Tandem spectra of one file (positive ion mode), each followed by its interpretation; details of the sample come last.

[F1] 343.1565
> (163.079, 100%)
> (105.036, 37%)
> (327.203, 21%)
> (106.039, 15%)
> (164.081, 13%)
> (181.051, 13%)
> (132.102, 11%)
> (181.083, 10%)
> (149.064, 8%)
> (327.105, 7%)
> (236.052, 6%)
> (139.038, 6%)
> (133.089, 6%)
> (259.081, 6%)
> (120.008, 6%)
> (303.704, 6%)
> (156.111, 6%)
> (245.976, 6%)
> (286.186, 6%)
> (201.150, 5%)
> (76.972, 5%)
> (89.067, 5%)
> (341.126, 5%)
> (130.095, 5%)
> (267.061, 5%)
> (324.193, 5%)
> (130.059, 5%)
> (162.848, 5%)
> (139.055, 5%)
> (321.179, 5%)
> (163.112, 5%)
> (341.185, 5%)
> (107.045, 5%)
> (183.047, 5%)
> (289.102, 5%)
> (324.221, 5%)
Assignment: Ion formula C20H23O5+; adduct and structure open. Some main peaks are unassigned, so the spectrum may be mixed. It comes off at 2.0 min.

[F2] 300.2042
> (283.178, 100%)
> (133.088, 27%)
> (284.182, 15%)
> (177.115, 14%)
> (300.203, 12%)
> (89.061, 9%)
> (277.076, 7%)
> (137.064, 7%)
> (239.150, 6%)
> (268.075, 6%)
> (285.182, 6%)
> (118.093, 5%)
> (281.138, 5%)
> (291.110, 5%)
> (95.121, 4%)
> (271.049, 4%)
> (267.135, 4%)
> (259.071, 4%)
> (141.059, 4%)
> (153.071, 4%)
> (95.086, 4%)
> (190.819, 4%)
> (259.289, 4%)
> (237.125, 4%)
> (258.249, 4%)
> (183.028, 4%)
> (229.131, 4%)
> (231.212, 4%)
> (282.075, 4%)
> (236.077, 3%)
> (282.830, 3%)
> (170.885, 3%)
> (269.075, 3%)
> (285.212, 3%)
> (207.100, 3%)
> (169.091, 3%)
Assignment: [M+NH4]+ of C12H26O7, probably Hexaethylene glycol, OCCOCCOCCOCCOCCOCCO. Likely class: Organooxygen compounds. This scan alone may not settle the call. (p = 0.85). It comes off at 2.0 min.
Possible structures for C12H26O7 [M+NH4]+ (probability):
- Hexaethylene glycol, OCCOCCOCCOCCOCCOCCO, p=0.85
- something else, p=0.15
Assigned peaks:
- 89.061 C4H9O2+ (*CCOCCO)
- 133.088 C6H13O3+ (*CCOCCOCCO)
- 239.150 C10H23O6+ (*OCCOCCOCCOCCOCCO)
- 283.178 C12H27O7+ (loss of NH3)
- 300.203 C12H30NO7+ (precursor)

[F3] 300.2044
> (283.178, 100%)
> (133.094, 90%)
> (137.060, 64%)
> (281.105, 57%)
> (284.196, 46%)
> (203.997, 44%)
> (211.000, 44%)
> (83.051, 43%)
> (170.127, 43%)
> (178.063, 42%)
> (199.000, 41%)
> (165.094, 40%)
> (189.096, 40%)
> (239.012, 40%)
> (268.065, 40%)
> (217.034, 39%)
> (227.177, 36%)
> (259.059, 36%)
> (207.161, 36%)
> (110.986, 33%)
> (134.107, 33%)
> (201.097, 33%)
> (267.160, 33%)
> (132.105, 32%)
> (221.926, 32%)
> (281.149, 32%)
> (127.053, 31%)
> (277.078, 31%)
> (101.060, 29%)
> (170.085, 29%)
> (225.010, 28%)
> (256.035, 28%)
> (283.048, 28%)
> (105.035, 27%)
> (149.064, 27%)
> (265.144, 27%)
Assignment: Ion formula probably C12H30NO7+. This scan alone may not settle the call. Some main peaks are unassigned, so the spectrum may be mixed. It comes off at 1.9 min.

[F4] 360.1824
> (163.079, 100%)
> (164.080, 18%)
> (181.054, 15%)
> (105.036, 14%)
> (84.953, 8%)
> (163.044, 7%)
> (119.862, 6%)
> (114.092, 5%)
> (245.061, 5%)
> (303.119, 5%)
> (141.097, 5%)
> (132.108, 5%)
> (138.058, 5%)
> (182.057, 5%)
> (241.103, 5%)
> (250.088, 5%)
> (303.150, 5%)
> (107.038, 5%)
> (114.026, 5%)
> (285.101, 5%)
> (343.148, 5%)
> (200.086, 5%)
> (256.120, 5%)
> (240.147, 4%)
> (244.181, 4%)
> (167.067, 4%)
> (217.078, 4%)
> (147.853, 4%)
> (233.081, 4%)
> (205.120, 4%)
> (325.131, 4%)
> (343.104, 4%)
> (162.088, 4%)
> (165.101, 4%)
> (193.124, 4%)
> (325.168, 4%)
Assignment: Ion formula probably C20H26NO5+. Some main peaks are unassigned, so the spectrum may be mixed. It comes off at 2.1 min.

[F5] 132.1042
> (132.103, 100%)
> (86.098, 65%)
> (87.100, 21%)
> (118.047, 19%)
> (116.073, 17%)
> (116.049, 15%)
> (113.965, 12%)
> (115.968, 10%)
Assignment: Ion C6H14NO2+, likely [M+H]+ of C6H13NO2; structure open. (p = 0.80). It comes off at 2.1 min.
Assigned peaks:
- 86.098 C5H12N+ (loss of CH2O2)
- 116.073 C5H10NO2+ (loss of CH4)
- 132.103 C6H14NO2+ (precursor)

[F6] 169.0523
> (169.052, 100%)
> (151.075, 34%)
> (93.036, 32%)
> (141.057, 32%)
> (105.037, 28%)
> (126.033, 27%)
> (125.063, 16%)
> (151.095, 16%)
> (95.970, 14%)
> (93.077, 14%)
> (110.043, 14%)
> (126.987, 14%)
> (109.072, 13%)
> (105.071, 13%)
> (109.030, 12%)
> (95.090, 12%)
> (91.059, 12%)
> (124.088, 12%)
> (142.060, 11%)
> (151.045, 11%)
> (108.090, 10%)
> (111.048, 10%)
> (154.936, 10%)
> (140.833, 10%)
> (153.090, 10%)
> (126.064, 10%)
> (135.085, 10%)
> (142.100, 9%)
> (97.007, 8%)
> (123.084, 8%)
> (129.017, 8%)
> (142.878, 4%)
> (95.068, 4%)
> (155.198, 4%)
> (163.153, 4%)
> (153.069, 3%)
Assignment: Ion formula C8H9O4+; adduct and structure open. This scan alone may not settle the call. It comes off at 1.9 min.

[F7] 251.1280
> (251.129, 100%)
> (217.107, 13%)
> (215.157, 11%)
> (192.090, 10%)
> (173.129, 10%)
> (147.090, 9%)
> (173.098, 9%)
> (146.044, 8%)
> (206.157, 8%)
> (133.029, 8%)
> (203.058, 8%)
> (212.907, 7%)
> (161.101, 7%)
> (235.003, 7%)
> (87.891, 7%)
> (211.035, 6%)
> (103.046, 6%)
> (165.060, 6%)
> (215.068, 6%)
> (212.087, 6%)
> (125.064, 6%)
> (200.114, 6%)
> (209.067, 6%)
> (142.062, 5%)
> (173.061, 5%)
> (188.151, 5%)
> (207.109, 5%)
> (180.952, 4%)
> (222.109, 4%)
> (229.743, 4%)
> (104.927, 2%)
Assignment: Ion formula probably C12H20NaO4+. This ion alone may not settle the call. It comes off at 2.1 min.

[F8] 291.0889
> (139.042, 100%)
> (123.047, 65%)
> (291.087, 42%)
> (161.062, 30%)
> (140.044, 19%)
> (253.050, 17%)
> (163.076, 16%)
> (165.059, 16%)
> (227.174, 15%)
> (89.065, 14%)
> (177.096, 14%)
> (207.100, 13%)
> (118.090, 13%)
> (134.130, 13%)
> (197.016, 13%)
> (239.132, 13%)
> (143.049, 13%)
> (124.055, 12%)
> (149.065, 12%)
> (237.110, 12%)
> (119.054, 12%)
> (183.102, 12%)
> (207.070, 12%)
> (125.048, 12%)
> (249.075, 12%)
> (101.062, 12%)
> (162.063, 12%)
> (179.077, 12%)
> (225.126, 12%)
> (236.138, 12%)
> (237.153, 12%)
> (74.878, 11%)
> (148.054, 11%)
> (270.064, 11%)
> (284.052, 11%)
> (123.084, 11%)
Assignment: Ion formula C15H15O6+; adduct and structure open. Some main peaks are unassigned, so the spectrum may be mixed. It comes off at 2.0 min.

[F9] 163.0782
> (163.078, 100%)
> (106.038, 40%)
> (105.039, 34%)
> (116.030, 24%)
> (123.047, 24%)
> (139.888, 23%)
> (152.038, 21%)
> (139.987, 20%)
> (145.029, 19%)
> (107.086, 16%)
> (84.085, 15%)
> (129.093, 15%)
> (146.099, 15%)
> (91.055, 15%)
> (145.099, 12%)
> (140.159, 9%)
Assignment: Ion formula probably C10H11O2+. This scan alone may not settle the call. Some main peaks are unassigned, so the spectrum may be mixed. It comes off at 2.0 min.

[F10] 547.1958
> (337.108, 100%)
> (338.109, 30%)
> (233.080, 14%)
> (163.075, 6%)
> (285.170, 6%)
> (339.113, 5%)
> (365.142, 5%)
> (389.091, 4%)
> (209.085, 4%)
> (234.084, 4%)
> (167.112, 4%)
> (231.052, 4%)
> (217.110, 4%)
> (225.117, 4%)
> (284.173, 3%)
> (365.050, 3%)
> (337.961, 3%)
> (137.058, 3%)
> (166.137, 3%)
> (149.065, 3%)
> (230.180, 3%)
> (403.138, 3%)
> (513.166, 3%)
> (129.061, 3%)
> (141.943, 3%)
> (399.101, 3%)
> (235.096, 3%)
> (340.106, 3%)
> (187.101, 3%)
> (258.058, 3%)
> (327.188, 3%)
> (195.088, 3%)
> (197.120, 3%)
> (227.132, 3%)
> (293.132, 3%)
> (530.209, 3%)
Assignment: Tentative formulas, best first: C26H31N2O11+ (89% of fragment height). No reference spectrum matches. It comes off at 2.1 min.

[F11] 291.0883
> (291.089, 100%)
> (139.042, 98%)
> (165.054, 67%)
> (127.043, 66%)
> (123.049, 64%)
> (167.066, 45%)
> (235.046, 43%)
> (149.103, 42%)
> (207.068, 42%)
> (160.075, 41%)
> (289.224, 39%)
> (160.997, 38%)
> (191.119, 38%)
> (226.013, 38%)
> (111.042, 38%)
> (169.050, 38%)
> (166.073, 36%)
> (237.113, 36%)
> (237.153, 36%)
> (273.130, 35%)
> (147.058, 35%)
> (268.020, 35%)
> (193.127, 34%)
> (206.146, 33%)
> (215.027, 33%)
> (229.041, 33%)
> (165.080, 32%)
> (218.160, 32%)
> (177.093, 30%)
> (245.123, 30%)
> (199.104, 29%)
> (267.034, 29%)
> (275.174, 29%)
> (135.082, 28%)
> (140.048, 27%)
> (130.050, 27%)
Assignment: Ion formula C15H15O6+; adduct and structure open. This scan alone may not settle the call. Some main peaks are unassigned, so the spectrum may be mixed. It comes off at 1.9 min.

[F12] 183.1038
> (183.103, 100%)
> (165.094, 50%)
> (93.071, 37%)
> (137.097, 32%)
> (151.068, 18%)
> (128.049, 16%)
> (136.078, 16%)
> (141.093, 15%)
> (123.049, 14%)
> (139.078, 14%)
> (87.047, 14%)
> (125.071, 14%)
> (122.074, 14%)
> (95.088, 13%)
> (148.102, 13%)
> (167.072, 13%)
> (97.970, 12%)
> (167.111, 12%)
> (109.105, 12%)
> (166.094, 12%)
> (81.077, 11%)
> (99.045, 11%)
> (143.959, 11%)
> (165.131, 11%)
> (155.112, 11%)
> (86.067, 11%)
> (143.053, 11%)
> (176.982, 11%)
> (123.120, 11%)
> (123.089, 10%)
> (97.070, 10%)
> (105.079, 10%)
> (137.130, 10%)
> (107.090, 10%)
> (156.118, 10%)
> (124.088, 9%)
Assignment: Ion formula probably C10H15O3+. It comes off at 1.9 min.

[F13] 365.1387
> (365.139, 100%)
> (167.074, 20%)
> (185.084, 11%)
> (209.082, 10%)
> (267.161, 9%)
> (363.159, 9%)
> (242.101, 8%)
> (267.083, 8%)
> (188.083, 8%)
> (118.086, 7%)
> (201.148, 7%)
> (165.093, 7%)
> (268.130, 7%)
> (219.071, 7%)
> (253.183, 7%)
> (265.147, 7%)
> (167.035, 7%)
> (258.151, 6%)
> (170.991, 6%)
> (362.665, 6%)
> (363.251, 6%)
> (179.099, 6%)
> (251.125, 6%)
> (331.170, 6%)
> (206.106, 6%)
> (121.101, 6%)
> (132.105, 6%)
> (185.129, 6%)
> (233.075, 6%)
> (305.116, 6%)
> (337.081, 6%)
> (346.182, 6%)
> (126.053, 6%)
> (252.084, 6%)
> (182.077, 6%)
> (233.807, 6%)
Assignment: Ion formula C20H22NaO5+; adduct and structure open. This ion alone may not settle the call. It comes off at 2.1 min.

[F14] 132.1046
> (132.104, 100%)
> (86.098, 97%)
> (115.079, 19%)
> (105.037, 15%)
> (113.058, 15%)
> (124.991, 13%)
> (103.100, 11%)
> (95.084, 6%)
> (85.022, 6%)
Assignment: Losses from the precursor: NH3 to 115.079, CH2O2 to 86.098. By mass alone: 103.100 C3H11N4+, 86.098 C5H12N+. Possible markers: 86.098 (leucine or isoleucine immonium). Formula: undetermined. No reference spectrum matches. It comes off at 2.1 min.

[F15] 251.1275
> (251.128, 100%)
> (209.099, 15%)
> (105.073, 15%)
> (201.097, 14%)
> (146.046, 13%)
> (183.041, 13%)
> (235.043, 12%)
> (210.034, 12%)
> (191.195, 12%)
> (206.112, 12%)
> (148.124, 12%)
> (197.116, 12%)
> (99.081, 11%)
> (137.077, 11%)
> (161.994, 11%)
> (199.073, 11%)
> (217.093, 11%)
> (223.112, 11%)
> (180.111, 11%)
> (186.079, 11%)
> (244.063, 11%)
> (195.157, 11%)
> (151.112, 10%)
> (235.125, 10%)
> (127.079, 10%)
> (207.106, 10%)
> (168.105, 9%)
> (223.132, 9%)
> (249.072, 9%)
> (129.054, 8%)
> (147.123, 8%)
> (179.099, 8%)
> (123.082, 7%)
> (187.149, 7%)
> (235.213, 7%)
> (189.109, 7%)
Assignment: Ion formula probably C12H20NaO4+. This ion alone may not settle the call. It comes off at 2.1 min.

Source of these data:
Organism: Homo sapiens
Mass spectrometer: maXis
Preparation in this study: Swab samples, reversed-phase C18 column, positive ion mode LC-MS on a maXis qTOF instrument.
Study design: Skin and body-site metabolomes of human volunteers (surfers) sampled at several body sites. Each volunteer was swabbed at up to nine body sites, allowing comparison of metabolite profiles between body sites.
Method: C18 column, positive mode, maXis
Material: skin swab, hand
Data set: Surferbiome Morocco
Accession: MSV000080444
